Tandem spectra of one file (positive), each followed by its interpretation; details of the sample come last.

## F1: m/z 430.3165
peak(55.055, 33) [C4H7+] peak(57.034, 20) [C3H5O+] peak(67.055, 50) [C5H7+] peak(69.071, 19) [C5H9+] peak(71.086, 41) [C5H11+] peak(79.055, 43) [C6H7+] peak(81.070, 50) [C6H9+] peak(91.055, 64) [C7H7+] peak(93.071, 74) [C7H9+] peak(95.086, 21) [C7H11+] peak(99.081, 21) [C6H11O+] peak(105.070, 20) [C8H9+] peak(107.086, 22) [C8H11+] peak(117.070, 44) [C9H9+] peak(119.086, 74) [C9H11+] peak(121.101, 20) [C9H13+] peak(129.070, 21) [C10H9+] peak(131.085, 46) [C10H11+] peak(133.101, 42) [C10H13+] peak(145.101, 62) [C11H13+] peak(147.117, 19) [C11H15+] peak(171.117, 58) [C13H15+] peak(185.132, 34) [C14H17+] peak(203.144, 15) [C14H19O+] peak(285.221, 58) [C20H29O+ (loss of C3H15NO5)] peak(295.190, 100) peak(303.230, 19) peak(377.269, 55) [C23H37O4+ (loss of 2 H2O + NH3)]
ID: Ion formula probably C23H44NO6+. This spectrum alone may not be enough to confirm it. Collision energy 27.5.

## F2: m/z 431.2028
peak(160.100, 3) peak(189.102, 38) [C11H13N2O+] peak(219.113, 7) [C12H15N2O2+] peak(243.112, 3) peak(279.133, 4) peak(323.160, 100) [C16H23N2O5+ (loss of C3H8O4)] peak(349.175, 2) peak(353.171, 22) [C17H25N2O6+ (loss of C2H6O3)] peak(377.168, 3) peak(413.192, 12) [C19H29N2O8+ (loss of H2O)] peak(431.202, 96) [C19H31N2O9+ (precursor)]
ID: Ion formula probably C19H31N2O9+. Collision energy 27.5.

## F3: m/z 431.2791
peak(67.055, 11) [C5H7+] peak(69.034, 13) [C4H5O+] peak(79.055, 7) [C6H7+] peak(81.034, 37) [C5H5O+] peak(81.071, 20) [C6H9+] peak(91.055, 5) [C7H7+] peak(93.070, 40) [C7H9+] peak(95.050, 25) [C6H7O+] peak(95.086, 21) [C7H11+] peak(105.070, 17) [C8H9+] peak(107.086, 45) [C8H11+] peak(109.101, 14) [C8H13+] peak(113.000, 77) peak(119.086, 23) [C9H11+] peak(121.101, 15) [C9H13+] peak(131.085, 7) [C10H11+] peak(133.065, 5) [C9H9O+] peak(133.101, 37) [C10H13+] peak(135.080, 83) [C9H11O+] peak(145.101, 16) [C11H13+] peak(147.117, 15) [C11H15+] peak(161.096, 100) [C11H13O+] peak(163.111, 14) [C11H15O+] peak(169.026, 82) peak(173.132, 7) [C13H17+] peak(199.148, 6) [C15H19+] peak(283.206, 53) [C20H27O+ (loss of C6H12O4)] peak(343.227, 15) [C22H31O3+ (loss of C4H8O2)]
ID: C26H39O5+; most likely C26H38O5 as [M+H]+. No structure assigned. Likely class: Prenol lipids. Collision energy 27.5.

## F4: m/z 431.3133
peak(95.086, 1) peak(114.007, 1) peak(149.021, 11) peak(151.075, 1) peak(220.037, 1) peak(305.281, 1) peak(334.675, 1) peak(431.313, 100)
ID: Ranked ion formulas (unconfirmed): C25H44NaO4+, score 0.10. By mass alone: 95.086 C7H11+. Collision energy 27.5.

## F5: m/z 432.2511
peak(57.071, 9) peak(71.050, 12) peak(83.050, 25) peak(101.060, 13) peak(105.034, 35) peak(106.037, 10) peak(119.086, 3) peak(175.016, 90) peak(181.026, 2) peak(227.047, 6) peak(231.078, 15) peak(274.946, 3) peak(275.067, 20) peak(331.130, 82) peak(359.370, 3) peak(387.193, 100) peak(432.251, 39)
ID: Mass differences fit C2H7N to 387.193. By mass alone: 101.060 C5H9O2+. Collision energy 27.5.

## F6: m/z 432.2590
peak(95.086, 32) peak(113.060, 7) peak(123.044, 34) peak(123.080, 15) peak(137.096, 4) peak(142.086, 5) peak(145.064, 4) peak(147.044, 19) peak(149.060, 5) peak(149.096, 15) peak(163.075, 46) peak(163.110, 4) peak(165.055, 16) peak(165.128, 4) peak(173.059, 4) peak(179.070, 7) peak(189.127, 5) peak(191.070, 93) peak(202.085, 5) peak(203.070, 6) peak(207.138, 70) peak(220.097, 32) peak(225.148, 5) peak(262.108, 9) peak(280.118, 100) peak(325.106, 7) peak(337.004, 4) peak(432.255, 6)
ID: By mass alone: 149.096 C10H13O+, 123.080 C8H11O+, 123.044 C7H7O2+, 113.060 C6H9O2+. Collision energy 27.5.

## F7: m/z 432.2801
peak(87.045, 6) [C4H7O2+] peak(89.060, 100) [C4H9O2+ from *CCOCCO] peak(133.086, 36) [C6H13O3+ from *CCOCCOCCO] peak(177.112, 11) [C8H17O4+ from *CCOCCOCCOCCO] peak(415.254, 65) [C18H39O10+ (loss of NH3)] peak(432.286, 9) [C18H42NO10+ (precursor)]
ID: Likely Nonaethylene glycol, OCCOCCOCCOCCOCCOCCOCCOCCOCCO (C18H38O10, [M+NH4]+). Collision energy 27.5.
Candidates for C18H38O10 [M+NH4]+, with the chance of each: Nonaethylene glycol, OCCOCCOCCOCCOCCOCCOCCOCCOCCO 0.87 | other 0.13

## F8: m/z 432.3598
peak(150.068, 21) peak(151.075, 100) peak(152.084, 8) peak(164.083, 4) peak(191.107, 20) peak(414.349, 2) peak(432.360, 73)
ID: Ranked ion formulas (unconfirmed): C24H51NO3P+, score 0.29; C26H46N3O2+, score 0.10. By mass alone: 151.075 C9H11O2+. Collision energy 27.5.

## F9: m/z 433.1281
peak(135.044, 43) [C8H7O2+] peak(163.075, 2) [C10H11O2+] peak(301.070, 2) [C16H13O6+ (loss of C9H8O)] peak(387.085, 3) peak(391.118, 7) [C23H19O6+ (loss of C2H2O)] peak(401.102, 14) [C24H17O6+ (loss of CH4O)] peak(433.128, 100) [C25H21O7+ (precursor)]
ID: Ion formula probably C25H21O7+. Collision energy 27.5.
Candidates for C25H20O7 [M+H]+, with the chance of each: COc1ccc(-c2coc3cc(OC(=O)c4ccccc4OC)ccc3c2=O)cc1OC 0.19 | COc1ccc(C(=O)Oc2ccc3c(c2)OC(=Cc2cccc(OC)c2OC)C3=O)cc1 0.04 | other 0.77

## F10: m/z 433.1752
peak(58.996, 5) [C2H3S+] peak(76.022, 6) [C2H6NS+] peak(81.071, 22) [C6H9+] peak(84.045, 23) [C4H6NO+] peak(86.990, 7) [C3H3OS+] peak(95.061, 9) [C5H7N2+] peak(99.081, 11) [C6H11O+] peak(105.034, 12) [C7H5O+] peak(113.042, 2) peak(116.017, 70) [C4H6NOS+] peak(129.066, 7) [C5H9N2O2+] peak(130.050, 7) [C5H8NO3+] peak(131.053, 3) peak(139.058, 2) peak(144.011, 48) [C5H6NO2S+] peak(156.084, 9) [C8H14NS+] peak(157.068, 9) [C8H13OS+] peak(162.022, 100) [C5H8NO3S+] peak(174.095, 5) [C8H16NOS+] peak(184.079, 30) [C9H14NOS+] peak(201.105, 18) [C9H17N2OS+] peak(260.095, 3) peak(267.085, 4) peak(287.075, 2) peak(287.106, 29) [C12H19N2O4S+ (loss of C5H10N2O3)] peak(304.132, 55) [C12H22N3O4S+ (loss of C5H7NO3)] peak(358.142, 12) [C15H24N3O5S+ (loss of C2H5NO2)] peak(433.174, 43) [C17H29N4O7S+ (precursor)]
ID: C17H29N4O7S+; most likely C17H28N4O7S as [M+H]+. No structure assigned. Likely class: Carboxylic acids and derivatives. Collision energy 27.5.

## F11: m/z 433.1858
peak(143.086, 7) [C11H11+] peak(155.085, 5) [C12H11+] peak(159.080, 18) [C11H11O+] peak(169.101, 7) [C13H13+] peak(171.080, 9) [C12H11O+] peak(181.101, 8) [C14H13+] peak(183.117, 6) [C14H15+] peak(193.101, 6) [C15H13+] peak(197.096, 16) [C14H13O+] peak(197.133, 7) [C15H17+] peak(199.112, 16) [C14H15O+] peak(207.117, 10) [C16H15+] peak(209.096, 18) [C15H13O+] peak(210.104, 11) [C15H14O+•] peak(211.112, 22) [C15H15O+] peak(213.127, 8) [C15H17O+] peak(223.112, 11) [C16H15O+] peak(225.127, 28) [C16H17O+] peak(227.107, 8) [C15H15O2+] peak(235.112, 12) [C17H15O+ (loss of C6H14O7)] peak(241.122, 7) [C16H17O2+ (loss of C7H12O6)] peak(253.122, 40) [C17H17O2+ (loss of C6H12O6)] peak(271.133, 18) [C17H19O3+ (loss of C6H10O5)] peak(285.185, 6) [C19H25O2+ (loss of C4H4O6)] peak(313.144, 7) [C19H21O4+ (loss of C4H8O4)] peak(313.180, 9) [C20H25O3+ (loss of C3H4O5)] peak(331.154, 7) [C19H23O5+ (loss of C4H6O3)] peak(391.175, 100) [C21H27O7+ (loss of C2H2O)]
ID: C23H29O8+; most likely C23H28O8 as [M+H]+. No structure assigned. Collision energy 27.5.

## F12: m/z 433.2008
peak(69.034, 4) peak(95.049, 7) [C6H7O+] peak(105.034, 100) [C7H5O+] peak(105.070, 4) [C8H9+] peak(121.065, 6) [C8H9O+] peak(143.085, 4) [C11H11+] peak(157.101, 2) peak(159.081, 5) [C11H11O+] peak(161.096, 7) [C11H13O+] peak(171.080, 4) [C12H11O+] peak(173.096, 4) peak(181.101, 5) [C14H13+] peak(185.097, 4) [C13H13O+] peak(195.117, 8) [C15H15+] peak(197.096, 4) peak(209.096, 4) peak(209.133, 4) [C16H17+] peak(211.112, 4) peak(223.112, 7) [C16H15O+] peak(223.148, 4) [C17H19+] peak(237.128, 4) [C17H17O+ (loss of C10H12O4)] peak(251.143, 7) [C18H19O+ (loss of C9H10O4)] peak(265.158, 8) peak(269.153, 4) peak(281.153, 14) [C19H21O2+ (loss of C8H8O3)] peak(293.154, 21) [C20H21O2+ (loss of C7H8O3)] peak(311.163, 30) peak(433.201, 32) [C27H29O5+ (precursor)]
ID: C27H29O5+; most likely C27H28O5 as [M+H]+. No structure assigned. Collision energy 27.5.
Candidates for C27H28O5 [M+H]+, with the chance of each: C=C1C(=O)C23C(=O)C4OCC5(C=CCC(C)(C)C45)C2CCC1C3OC(=O)c1ccccc1 0.13 | other 0.87

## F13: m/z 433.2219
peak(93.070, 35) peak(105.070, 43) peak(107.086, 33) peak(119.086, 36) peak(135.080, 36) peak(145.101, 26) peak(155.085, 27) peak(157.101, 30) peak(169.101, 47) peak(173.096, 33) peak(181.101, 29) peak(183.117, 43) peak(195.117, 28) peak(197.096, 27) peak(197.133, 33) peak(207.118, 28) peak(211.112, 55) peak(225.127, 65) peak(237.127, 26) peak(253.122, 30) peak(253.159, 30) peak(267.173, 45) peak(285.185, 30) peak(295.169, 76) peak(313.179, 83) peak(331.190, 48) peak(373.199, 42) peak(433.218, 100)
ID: Mass differences fit C6H12O6 to 253.159. By mass alone: 169.101 C13H13+, 155.085 C12H11+, 145.101 C11H13+, 135.080 C9H11O+, 119.086 C9H11+, 107.086 C8H11+, 105.070 C8H9+, 93.070 C7H9+. Collision energy 27.5.

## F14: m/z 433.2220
peak(97.065, 33) [C6H9O+] peak(105.070, 32) [C8H9+] peak(107.085, 27) [C8H11+] peak(143.085, 27) [C11H11+] peak(145.101, 28) [C11H13+] peak(155.085, 31) [C12H11+] peak(157.101, 30) [C12H13+] peak(169.101, 32) [C13H13+] peak(179.086, 25) [C14H11+] peak(181.101, 36) [C14H13+] peak(183.117, 30) [C14H15+] peak(193.101, 42) [C15H13+] peak(195.117, 32) [C15H15+] peak(197.096, 56) [C14H13O+] peak(207.117, 26) [C16H15+] peak(209.133, 51) [C16H17+] peak(211.112, 34) [C15H15O+] peak(220.125, 30) [C17H16+•] peak(225.128, 34) [C16H17O+] peak(237.127, 35) [C17H17O+ (loss of C7H16O6)] peak(253.159, 40) [C18H21O+ (loss of C6H12O6)] peak(267.174, 29) peak(277.159, 25) peak(285.186, 27) [C19H25O2+ (loss of C5H8O5)] peak(295.168, 97) peak(313.179, 100) peak(373.200, 38) [C22H29O5+ (loss of C2H4O2)] peak(433.221, 69) [C24H33O7+ (precursor)]
ID: Composition C24H33O7+; not identified further. Likely class: Prenol lipids. Collision energy 27.5.

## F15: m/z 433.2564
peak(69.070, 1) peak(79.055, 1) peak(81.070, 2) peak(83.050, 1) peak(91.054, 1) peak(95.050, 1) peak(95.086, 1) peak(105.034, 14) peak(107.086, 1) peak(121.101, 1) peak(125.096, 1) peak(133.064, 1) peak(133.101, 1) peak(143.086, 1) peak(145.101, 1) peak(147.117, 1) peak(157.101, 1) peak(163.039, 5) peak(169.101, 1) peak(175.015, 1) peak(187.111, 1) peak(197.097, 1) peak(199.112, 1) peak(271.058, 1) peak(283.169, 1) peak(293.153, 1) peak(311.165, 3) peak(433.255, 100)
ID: By mass alone: 169.101 C13H13+, 157.101 C12H13+, 147.117 C11H15+, 145.101 C11H13+, 133.101 C10H13+, 121.101 C9H13+, 107.086 C8H11+, 95.086 C7H11+, 95.050 C6H7O+, 91.054 C7H7+, 81.070 C6H9+, 79.055 C6H7+. Collision energy 27.5.

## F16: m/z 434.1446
peak(57.034, 8) [C3H5O+] peak(69.034, 18) [C4H5O+] peak(73.029, 16) [C3H5O2+] peak(78.035, 12) [C5H4N+] peak(81.034, 21) [C5H5O+] peak(85.029, 23) [C4H5O2+] peak(96.045, 2) peak(97.029, 23) [C5H5O2+] peak(99.044, 6) [C5H7O2+] peak(106.029, 90) [C6H4NO+] peak(107.049, 8) [C7H7O+] peak(109.029, 15) [C6H5O2+] peak(115.039, 10) [C5H7O3+] peak(121.065, 2) peak(124.039, 100) [C6H6NO2+] peak(127.039, 15) [C6H7O3+] peak(133.050, 3) peak(135.044, 15) [C8H7O2+] peak(137.060, 7) [C8H9O2+] peak(145.050, 6) [C6H9O4+] peak(149.060, 7) [C9H9O2+] peak(163.061, 2) peak(167.070, 6) [C9H11O3+] peak(250.071, 31) [C12H12NO5+ (loss of C9H12O4)] peak(268.081, 25) [C12H14NO6+ (loss of C9H10O3)] peak(285.095, 2) peak(434.144, 51) [C21H24NO9+ (precursor)]
ID: Ion formula probably C21H24NO9+. Collision energy 27.5.
Candidates for C21H20O9 [M+NH4]+, with the chance of each: Cc1cc(O)c2c(c1)C(=O)c1cccc(OC3OC(CO)C(O)C(O)C3O)c1C2=O 0.07 | Chrysophanein, Cc1cc(OC2OC(CO)C(O)C(O)C2O)c2c(c1)C(=O)c1cccc(O)c1C2=O 0.03 | other 0.90

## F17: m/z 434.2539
peak(69.071, 2) peak(105.070, 6) [C8H9+] peak(107.086, 3) peak(109.102, 2) peak(119.086, 3) peak(121.101, 4) peak(123.081, 3) peak(125.096, 2) peak(129.070, 3) peak(131.086, 3) peak(133.101, 2) peak(143.085, 6) [C11H11+] peak(145.101, 4) peak(155.086, 3) peak(157.102, 6) [C12H13+] peak(169.101, 3) peak(171.117, 2) peak(181.102, 3) peak(185.132, 2) peak(195.117, 5) [C15H15+] peak(209.132, 6) [C16H17+] peak(251.179, 6) [C19H23+ (loss of C5H13NO6)] peak(269.190, 7) [C19H25O+ (loss of C5H11NO5)] peak(271.169, 100) [C18H23O2+ (loss of C6H13NO4)] peak(279.175, 6) peak(297.185, 17) [C20H25O2+ (loss of C4H11NO4)] peak(357.206, 14) [C22H29O4+ (loss of C2H7NO2)] peak(434.256, 6) [C24H36NO6+ (precursor)]
ID: C24H36NO6+; most likely C24H32O6 as [M+NH4]+. No structure assigned. Collision energy 27.5.

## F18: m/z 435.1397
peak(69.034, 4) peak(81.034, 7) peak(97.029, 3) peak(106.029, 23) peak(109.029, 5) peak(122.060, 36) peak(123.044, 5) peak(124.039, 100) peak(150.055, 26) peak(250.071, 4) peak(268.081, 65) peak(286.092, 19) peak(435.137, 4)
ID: Ranked ion formulas (unconfirmed): C20H23N2O9+, score 0.89. Top candidate: [M+H]+ of C20H22N2O9. If C20H23N2O9+: peaks explained: 286.092 C12H16NO7+, 268.081 C12H14NO6+, 150.055 C8H8NO2+, 124.039 C6H6NO2+, 123.044 C7H7O2+, 122.060 C7H8NO+, 109.029 C6H5O2+, 106.029 C6H4NO+, 81.034 C5H5O+. Collision energy 27.5.

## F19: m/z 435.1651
peak(69.034, 5) [C4H5O+] peak(85.029, 8) [C4H5O2+] peak(97.029, 3) peak(127.039, 3) peak(147.044, 7) [C9H7O2+] peak(227.106, 4) peak(229.086, 31) [C14H13O3+] peak(255.101, 12) peak(273.112, 100) [C16H17O4+ (loss of C6H10O5)] peak(435.165, 40) [C22H27O9+ (precursor)]
ID: C22H27O9+; most likely C22H26O9 as [M+H]+. No structure assigned. Collision energy 27.5.

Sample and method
Source given for the study: Taxus wallichiana var. chinensis
MS platform: Q Exactive
Title: Reference metabolome of Taxus wallichiana var. chinensis, several tissues, redundant spectra removed
